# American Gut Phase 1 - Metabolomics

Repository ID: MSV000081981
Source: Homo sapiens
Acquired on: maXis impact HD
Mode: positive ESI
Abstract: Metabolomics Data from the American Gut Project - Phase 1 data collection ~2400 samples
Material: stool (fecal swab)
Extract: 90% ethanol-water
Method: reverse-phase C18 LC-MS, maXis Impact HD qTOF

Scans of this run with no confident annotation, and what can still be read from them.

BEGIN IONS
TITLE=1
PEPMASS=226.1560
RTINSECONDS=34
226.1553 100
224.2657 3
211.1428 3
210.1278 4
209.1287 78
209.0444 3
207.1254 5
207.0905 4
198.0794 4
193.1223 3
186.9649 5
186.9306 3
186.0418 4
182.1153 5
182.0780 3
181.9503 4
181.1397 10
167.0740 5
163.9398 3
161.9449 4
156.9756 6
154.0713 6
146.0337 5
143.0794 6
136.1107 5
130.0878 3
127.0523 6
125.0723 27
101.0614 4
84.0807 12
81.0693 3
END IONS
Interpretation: Precursor loses NH3 to 209.1287. Likely formula C11H19N3O2 ([M+H]+, ion C11H20N3O2+). Class: Carboxylic acids and derivatives. This scan alone may not settle the call. Confidence 0.91.
Chance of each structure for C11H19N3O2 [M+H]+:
NCCCCC1NC(=O)C2CCCN2C1=O 0.36
other 0.64

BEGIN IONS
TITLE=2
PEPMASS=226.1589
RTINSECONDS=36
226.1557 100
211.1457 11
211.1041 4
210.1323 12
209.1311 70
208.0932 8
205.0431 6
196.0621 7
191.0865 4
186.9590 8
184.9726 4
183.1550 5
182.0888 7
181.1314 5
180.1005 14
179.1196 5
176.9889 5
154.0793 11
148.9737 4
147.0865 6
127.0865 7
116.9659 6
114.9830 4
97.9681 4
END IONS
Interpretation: Precursor loses NH3 to 209.1311. Ranked ion formulas (unconfirmed): C16H20N+ (14% of fragment height).

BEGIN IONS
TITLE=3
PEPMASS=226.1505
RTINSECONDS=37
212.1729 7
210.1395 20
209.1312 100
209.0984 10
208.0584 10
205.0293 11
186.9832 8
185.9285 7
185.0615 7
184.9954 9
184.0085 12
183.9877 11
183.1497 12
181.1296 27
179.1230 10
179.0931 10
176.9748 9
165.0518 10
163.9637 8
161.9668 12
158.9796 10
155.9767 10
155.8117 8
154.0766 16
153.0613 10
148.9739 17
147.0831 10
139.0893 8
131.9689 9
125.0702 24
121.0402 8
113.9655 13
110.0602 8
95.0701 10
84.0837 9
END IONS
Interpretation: Precursor loses CH3NO to 181.1296.

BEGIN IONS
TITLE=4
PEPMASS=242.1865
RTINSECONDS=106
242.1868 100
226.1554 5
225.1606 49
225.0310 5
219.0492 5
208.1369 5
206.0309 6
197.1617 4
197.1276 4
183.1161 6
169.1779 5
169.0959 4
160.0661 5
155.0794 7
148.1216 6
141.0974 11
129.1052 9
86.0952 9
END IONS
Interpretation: Precursor loses NH3 to 225.1606. Ranked ion formulas (unconfirmed): C12H24N3O2+ (29% of fragment height). The first would be C12H23N3O2 as [M+H]+.

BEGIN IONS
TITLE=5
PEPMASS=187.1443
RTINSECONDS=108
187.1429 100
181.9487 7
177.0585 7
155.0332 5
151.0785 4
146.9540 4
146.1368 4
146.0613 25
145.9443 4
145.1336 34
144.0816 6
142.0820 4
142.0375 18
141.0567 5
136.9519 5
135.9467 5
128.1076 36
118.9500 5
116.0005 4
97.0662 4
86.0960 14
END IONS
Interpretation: Precursor loses C2H2O to 145.1336. Likely formula C9H18N2O2 ([M+H]+, ion C9H19N2O2+).

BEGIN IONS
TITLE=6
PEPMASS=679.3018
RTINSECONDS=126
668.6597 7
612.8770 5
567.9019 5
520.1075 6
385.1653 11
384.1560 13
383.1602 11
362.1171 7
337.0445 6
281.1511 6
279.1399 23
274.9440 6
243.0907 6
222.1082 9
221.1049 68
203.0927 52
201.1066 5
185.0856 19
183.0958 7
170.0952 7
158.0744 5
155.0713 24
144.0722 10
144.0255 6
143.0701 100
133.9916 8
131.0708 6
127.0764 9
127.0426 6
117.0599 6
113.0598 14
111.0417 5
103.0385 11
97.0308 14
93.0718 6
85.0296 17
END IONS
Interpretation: Best ion formula, uncertain: C28H47N4O15+. This ion alone may not settle the call. Confidence 0.62.

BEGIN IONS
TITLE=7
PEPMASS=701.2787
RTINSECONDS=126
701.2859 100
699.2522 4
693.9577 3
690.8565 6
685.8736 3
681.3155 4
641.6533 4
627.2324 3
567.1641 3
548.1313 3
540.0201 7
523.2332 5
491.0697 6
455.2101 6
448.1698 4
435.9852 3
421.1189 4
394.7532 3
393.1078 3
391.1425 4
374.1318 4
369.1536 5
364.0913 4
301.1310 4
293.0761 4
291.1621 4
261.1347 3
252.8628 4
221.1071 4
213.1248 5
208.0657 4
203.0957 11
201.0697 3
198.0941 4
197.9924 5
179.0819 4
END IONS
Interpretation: Best ion formula, uncertain: C27H50NaO19+. This ion alone may not settle the call.

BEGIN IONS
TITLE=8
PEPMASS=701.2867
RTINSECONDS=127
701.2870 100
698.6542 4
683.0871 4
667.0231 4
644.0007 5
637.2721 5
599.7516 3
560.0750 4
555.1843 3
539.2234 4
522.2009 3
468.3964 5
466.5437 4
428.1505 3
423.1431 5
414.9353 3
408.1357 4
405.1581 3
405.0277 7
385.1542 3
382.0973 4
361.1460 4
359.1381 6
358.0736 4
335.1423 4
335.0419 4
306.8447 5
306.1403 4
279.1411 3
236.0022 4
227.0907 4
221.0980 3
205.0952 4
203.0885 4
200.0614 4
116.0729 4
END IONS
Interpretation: Precursor loses CH2O2 + H2O to 637.2721. Best ion formula, uncertain: C28H46N4NaO15+. This ion alone may not settle the call. Confidence 0.69.
